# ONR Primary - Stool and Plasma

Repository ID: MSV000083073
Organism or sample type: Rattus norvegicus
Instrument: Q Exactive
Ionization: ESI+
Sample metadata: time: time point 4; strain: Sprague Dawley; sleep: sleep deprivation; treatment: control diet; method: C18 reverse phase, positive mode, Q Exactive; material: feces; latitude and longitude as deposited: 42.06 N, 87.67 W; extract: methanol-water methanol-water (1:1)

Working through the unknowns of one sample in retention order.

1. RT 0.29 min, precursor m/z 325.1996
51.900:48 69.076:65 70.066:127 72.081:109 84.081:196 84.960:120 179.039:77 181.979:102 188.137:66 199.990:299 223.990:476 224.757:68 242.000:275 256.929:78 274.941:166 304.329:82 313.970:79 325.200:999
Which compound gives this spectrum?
The ion is C14H30KN4O2+. Another ion of the same compound would help confirm this. Some main peaks are unassigned, so the spectrum may be mixed.

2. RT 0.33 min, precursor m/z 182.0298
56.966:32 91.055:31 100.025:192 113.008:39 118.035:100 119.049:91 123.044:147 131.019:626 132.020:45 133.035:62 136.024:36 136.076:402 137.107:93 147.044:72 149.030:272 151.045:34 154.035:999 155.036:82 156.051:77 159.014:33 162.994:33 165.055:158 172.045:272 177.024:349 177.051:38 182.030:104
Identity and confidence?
Losses from the precursor: CO to 154.035. Formula: undetermined. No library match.

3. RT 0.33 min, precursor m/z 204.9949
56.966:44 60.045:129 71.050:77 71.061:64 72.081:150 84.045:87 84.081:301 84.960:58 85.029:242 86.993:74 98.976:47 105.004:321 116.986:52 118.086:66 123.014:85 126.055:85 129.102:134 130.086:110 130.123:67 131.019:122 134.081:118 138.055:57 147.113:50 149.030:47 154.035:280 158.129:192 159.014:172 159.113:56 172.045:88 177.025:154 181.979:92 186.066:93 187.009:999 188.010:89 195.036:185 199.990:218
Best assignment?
Formula: undetermined. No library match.

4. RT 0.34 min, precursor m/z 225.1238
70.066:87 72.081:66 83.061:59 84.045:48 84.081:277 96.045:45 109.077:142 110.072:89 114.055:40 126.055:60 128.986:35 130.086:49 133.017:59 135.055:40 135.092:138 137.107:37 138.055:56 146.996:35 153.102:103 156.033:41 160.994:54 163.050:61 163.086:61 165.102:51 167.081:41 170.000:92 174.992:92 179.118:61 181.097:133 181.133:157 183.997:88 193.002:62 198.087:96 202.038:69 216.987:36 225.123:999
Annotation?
Losses from the precursor: CO2 to 181.133, CH2O2 to 179.118, C2H4O2 to 165.102. The ion is C11H17N2O3+. This scan alone may not settle the call.

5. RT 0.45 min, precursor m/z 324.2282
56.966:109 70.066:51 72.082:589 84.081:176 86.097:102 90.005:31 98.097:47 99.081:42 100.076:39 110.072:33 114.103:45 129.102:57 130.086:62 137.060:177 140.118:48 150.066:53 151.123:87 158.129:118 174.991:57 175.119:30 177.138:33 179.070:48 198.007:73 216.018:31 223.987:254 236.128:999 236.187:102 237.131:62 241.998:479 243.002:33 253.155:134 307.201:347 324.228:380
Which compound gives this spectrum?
Likely formula C17H29N3O3 ([M+H]+, ion C17H30N3O3+). This scan alone may not settle the call.
Structure candidates for C17H29N3O3 [M+H]+, most likely first: COc1cc(CCC(=O)NCCCCNCCCN)ccc1O (in silico), p=0.07; COc1cc(CCC(=O)NCCCNCCCCN)ccc1O (in silico), p=0.05; not listed, p=0.88

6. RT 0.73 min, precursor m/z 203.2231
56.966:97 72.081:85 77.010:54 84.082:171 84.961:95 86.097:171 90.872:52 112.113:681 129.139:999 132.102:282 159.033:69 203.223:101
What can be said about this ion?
Tentatively Spermine, NCCCNCCCCNCCCN (C10H26N4, [M+H]+). This spectrum alone may not be enough to confirm it.
Structure candidates for C10H26N4 [M+H]+, most likely first: Spermine, NCCCNCCCCNCCCN, p=0.56; not listed, p=0.44

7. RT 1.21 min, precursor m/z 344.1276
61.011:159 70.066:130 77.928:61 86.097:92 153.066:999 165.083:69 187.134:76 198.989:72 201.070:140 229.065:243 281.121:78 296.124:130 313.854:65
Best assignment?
Fragments with one fitting formula: 153.066 C7H9N2O2+. Candidate ion formulas, none certain: C14H22N3O5S+ 0.19. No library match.

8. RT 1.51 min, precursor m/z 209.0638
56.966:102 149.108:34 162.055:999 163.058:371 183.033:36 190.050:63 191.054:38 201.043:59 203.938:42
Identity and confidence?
Likely formula C10H9NO4 ([M+H]+, ion C10H10NO4+). What was isolated is the M+1 isotope of that ion.

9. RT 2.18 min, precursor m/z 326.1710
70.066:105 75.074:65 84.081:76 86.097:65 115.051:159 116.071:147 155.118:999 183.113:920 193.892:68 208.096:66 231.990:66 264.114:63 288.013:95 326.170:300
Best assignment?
The ion is C15H24N3O5+. This scan alone may not settle the call.

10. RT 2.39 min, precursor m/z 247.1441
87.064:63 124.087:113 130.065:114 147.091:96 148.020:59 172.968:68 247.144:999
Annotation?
Main product ions: 147.091 C9H11N2+, 130.065 C9H8N+. Tentative composition C14H19N2O2+.

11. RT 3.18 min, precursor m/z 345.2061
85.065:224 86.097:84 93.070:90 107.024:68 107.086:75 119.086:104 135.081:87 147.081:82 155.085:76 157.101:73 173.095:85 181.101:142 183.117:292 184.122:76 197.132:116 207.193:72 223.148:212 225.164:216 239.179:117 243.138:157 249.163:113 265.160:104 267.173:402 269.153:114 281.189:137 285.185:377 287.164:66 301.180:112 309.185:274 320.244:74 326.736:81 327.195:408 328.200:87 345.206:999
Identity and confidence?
Losses from the precursor: 2 H2O to 309.185. Fragments with one fitting formula: 157.101 C12H13+, 155.085 C12H11+, 135.081 C9H11O+, 119.086 C9H11+, 107.086 C8H11+, 93.070 C7H9+, 86.097 C5H12N+, 85.065 C5H9O+. Formula: undetermined. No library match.

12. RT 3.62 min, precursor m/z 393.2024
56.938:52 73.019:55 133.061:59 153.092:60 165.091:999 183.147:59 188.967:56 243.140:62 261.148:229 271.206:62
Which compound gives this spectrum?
Peaks explained: 271.206 C19H27O+, 261.148 C16H21O3+, 165.091 C10H13O2+, 153.092 C9H13O2+. Likely formula C20H28N2O6 ([M+H]+, ion C20H29N2O6+).
Structure candidates for C20H28N2O6 [M+H]+, most likely first: Cc1c(C)c2c(c(C)c1O)CCC(C)(CCC(=O)NC(CC(N)=O)C(=O)O)O2 (in silico), p=0.18; not listed, p=0.82

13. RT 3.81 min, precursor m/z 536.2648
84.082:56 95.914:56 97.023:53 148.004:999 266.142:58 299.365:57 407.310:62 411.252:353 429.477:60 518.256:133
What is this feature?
Losses from the precursor: H2O to 518.256. Peaks explained: 518.256 C26H41NNaO6S+, 411.252 C24H36NaO4+, 266.142 C11H24NO4S+. Tentatively CC(CCC(=O)NCCS(=O)(=O)O)C1CCC2C3C(O)CC4CC(O)CCC4(C)C3CC(=O)C12C or a related isomer (C26H43NO7S, [M+Na]+).

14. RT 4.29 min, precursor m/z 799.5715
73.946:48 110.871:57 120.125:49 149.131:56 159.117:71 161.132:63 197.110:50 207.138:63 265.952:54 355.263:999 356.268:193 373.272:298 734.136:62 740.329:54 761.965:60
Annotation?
Tentative composition C48H79O9+. Another ion of the same compound would help confirm this.

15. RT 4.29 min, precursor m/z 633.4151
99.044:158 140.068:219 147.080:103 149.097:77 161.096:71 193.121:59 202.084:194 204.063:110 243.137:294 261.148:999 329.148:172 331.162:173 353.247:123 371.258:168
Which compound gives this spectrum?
Assigned ions: 371.258 C24H35O3+, 261.148 C16H21O3+, 99.044 C5H7O2+. Tentative composition C40H57O6+.

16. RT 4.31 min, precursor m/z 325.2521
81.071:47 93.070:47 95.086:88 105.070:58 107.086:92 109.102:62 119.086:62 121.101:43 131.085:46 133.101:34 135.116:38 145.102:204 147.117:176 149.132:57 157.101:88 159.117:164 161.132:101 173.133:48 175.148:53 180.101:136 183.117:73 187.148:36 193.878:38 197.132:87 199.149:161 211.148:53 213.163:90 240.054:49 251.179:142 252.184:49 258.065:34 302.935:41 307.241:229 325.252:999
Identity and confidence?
Losses from the precursor: H2O to 307.241. Peaks explained: 147.117 C11H15+, 145.102 C11H13+. The ion is C23H33O+.
